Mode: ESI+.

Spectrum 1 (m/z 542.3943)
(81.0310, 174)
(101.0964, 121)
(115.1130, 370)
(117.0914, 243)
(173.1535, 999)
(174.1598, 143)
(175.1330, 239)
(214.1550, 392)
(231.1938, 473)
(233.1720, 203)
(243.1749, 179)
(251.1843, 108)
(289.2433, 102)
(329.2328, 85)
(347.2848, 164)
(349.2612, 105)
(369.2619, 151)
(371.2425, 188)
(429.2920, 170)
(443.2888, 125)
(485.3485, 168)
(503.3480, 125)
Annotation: Candidate ion formulas, none certain: C32H52N3O4+, score 0.09. Retention time: 8.5 min.

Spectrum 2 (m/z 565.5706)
(141.1335, 50)
(228.1196, 77)
(268.2678, 43)
(281.2975, 138) <C18H37N2+>
(282.2749, 913)
(283.2819, 165)
(284.2841, 58)
(299.3018, 269) <C18H39N2O+>
(300.2968, 61)
(309.3281, 169) <C20H41N2+>
(310.3073, 999) <C20H40NO+>
(311.3130, 141)
(312.3548, 45)
(327.3276, 133) <C21H43O2+>
(328.3387, 54)
(337.2728, 51)
(433.2700, 47)
(547.4568, 48)
(565.5629, 959) <precursor>
Annotation: Likely N-[2-(hexadecanoylamino)ethyl]octadecanamide, CCCCCCCCCCCCCCCCCC(=O)NCCNC(=O)CCCCCCCCCCCCCCC or a close isomer (C36H72N2O2, [M+H]+). Likely class: Fatty Acyls. This scan alone may not settle the call. Retention time: 8.5 min.
Chance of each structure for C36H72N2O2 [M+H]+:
- N-[2-(hexadecanoylamino)ethyl]octadecanamide, CCCCCCCCCCCCCCCCCC(=O)NCCNC(=O)CCCCCCCCCCCCCCC (72%)
- none of these (28%)

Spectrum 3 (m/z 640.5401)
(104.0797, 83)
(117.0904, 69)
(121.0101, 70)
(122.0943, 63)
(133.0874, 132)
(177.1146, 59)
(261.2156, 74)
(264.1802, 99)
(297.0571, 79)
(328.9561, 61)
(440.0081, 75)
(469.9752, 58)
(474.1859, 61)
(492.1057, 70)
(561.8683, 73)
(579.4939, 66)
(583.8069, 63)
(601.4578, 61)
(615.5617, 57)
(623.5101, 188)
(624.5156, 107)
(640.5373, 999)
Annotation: Best ion formula, uncertain: C34H74NO9+. This scan alone may not settle the call. Retention time: 8.6 min.

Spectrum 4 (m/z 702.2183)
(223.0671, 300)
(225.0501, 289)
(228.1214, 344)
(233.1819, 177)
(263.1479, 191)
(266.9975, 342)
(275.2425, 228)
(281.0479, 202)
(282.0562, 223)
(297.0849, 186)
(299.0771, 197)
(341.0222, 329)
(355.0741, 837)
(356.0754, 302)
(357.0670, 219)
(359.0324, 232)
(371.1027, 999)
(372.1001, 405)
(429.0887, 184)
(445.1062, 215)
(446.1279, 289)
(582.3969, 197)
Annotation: Likely siloxane background ion. This scan alone may not settle the call. Retention time: 8.7 min.

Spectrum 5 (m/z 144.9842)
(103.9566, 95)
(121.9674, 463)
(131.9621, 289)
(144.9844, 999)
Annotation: Probably not a sample metabolite as such: chromium adduct ion, CrC2H7NO3+. Retention time: 8.8 min.

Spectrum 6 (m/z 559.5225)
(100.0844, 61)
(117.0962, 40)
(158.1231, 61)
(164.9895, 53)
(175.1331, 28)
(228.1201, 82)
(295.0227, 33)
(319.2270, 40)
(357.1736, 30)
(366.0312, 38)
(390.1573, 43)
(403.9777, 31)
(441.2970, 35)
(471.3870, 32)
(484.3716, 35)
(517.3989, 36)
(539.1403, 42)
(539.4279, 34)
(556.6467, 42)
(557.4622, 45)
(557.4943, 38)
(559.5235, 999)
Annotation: Best ion formula, uncertain: C34H68N2NaO2+. Another ion of the same compound would help confirm this. Retention time: 8.9 min.

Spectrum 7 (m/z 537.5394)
(125.0880, 47)
(223.0659, 49)
(228.1208, 254)
(252.9898, 49)
(281.2951, 160) <C18H37N2+>
(282.2777, 899) <C18H36NO+>
(283.2793, 209)
(299.3055, 161) <C18H39N2O+>
(300.8091, 53)
(301.3161, 81)
(310.1020, 51)
(365.1685, 112)
(366.1810, 75)
(369.0754, 64)
(393.3060, 51)
(421.2271, 81)
(462.2534, 61)
(477.2902, 104)
(478.3000, 127)
(499.2826, 70)
(518.3138, 89)
(537.5361, 999) <precursor>
Annotation: Tentatively N-[2-(hexadecanoylamino)ethyl]hexadecanamide, CCCCCCCCCCCCCCCC(=O)NCCNC(=O)CCCCCCCCCCCCCCC or a related isomer (C34H68N2O2, [M+H]+). This scan alone may not settle the call. Retention time: 8.9 min.
Chance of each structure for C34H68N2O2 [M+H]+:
- N-[2-(hexadecanoylamino)ethyl]hexadecanamide, CCCCCCCCCCCCCCCC(=O)NCCNC(=O)CCCCCCCCCCCCCCC (57%)
- none of these (43%)

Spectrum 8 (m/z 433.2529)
(190.9030, 77)
(228.1217, 999)
(229.1297, 71)
(230.1189, 49) <C14H16NO2+>
(231.2148, 48)
(316.0536, 106)
(431.2103, 107)
Annotation: Likely Dexpanthenol, CC(C)(CO)C(O)C(=O)NCCCO (C9H19NO4, [2M+Na]+). Another ion of the same compound would help confirm this. Retention time: 9.2 min.

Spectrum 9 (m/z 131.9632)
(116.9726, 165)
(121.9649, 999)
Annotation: Likely inorganic or metal-containing ion. This scan alone may not settle the call. Retention time: 9.3 min.

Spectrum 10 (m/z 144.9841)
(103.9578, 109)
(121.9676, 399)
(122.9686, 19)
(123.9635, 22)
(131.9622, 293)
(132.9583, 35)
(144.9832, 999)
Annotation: Probably not a sample metabolite as such: chromium adduct ion, CrC2H7NO3+. This scan alone may not settle the call. Retention time: 9.3 min.

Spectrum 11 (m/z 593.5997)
(228.1205, 156)
(229.1340, 58)
(264.2614, 68)
(309.3230, 180) <C20H41N2+>
(310.3075, 999) <C20H40NO+>
(311.3148, 255)
(312.3290, 95) <C20H42NO+>
(327.3390, 151) <C20H43N2O+>
(328.3340, 57)
(329.3573, 57)
(371.1799, 57)
(387.1615, 63)
(459.0347, 60)
(474.9788, 50)
(563.3606, 63)
(573.4844, 48)
(590.0582, 73)
(590.3768, 64)
(590.3961, 54)
(590.7223, 100)
(591.4514, 79)
(593.5999, 674) <precursor>
Annotation: Best ion formula, uncertain: C38H77N2O2+. Retention time: 9.4 min.
Chance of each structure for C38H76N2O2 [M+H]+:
- CCCCCCCCCCCCCCCCCC(=O)NCCNC(=O)CCCCCCCCCCCCCCCCC (48%)
- none of these (52%)

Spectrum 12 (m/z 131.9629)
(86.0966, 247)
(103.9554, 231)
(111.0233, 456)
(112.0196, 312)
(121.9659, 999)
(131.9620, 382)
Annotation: Likely inorganic or metal-containing ion. This scan alone may not settle the call. Retention time: 9.6 min.

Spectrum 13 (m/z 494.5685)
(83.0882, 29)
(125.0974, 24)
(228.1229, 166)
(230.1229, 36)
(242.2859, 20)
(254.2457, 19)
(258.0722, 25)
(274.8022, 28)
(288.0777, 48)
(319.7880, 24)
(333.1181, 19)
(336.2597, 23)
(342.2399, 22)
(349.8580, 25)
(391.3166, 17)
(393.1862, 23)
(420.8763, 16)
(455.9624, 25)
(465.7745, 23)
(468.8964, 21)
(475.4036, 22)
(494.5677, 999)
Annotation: Best ion formula, uncertain: C34H72N+. This scan alone may not settle the call. Retention time: 9.8 min.

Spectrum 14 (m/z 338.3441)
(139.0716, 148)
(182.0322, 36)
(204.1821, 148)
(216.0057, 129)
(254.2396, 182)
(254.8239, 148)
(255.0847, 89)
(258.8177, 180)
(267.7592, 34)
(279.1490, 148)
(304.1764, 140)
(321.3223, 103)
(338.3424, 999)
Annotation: Best ion formula, uncertain: C22H44NO+. This scan alone may not settle the call. Retention time: 9.8 min.

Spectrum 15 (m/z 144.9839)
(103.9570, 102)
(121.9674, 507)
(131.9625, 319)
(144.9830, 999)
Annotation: Probably not a sample metabolite as such: chromium adduct ion, CrC2H7NO3+. Retention time: 9.9 min.

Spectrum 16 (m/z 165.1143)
(83.0598, 41) <C4H7N2+ loss of C4H6N2>
(106.0658, 47) <C7H8N+ loss of CH5N3>
(107.0571, 35)
(107.1071, 21)
(121.0827, 72)
(125.0863, 59)
(125.1109, 67)
(148.0878, 173) <C8H10N3+ loss of NH3>
(161.9669, 14)
(165.1143, 999) <precursor>
Annotation: Likely formula C8H12N4 ([M+H]+, ion C8H13N4+). This scan alone may not settle the call. Retention time: 10.0 min.
Chance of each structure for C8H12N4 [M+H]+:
- 5-ethanimidoyl-2,6-dimethylpyrimidin-4-amine, CC(=N)c1c(C)nc(C)nc1N (7%)
- N'-(4,6-dimethylpyrimidin-2-yl)ethanimidamide, CC(N)=Nc1nc(C)cc(C)n1 (4%)
- N-cyclopropyl-4,6-dimethyl-1,3,5-triazin-2-amine, Cc1nc(C)nc(NC2CC2)n1 (3%)
- none of these (86%)

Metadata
Species: Homo sapiens
Acquired on: maXis
Preparation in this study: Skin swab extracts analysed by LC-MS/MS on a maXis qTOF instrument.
Material: skin swab extract
Title: skin swabs
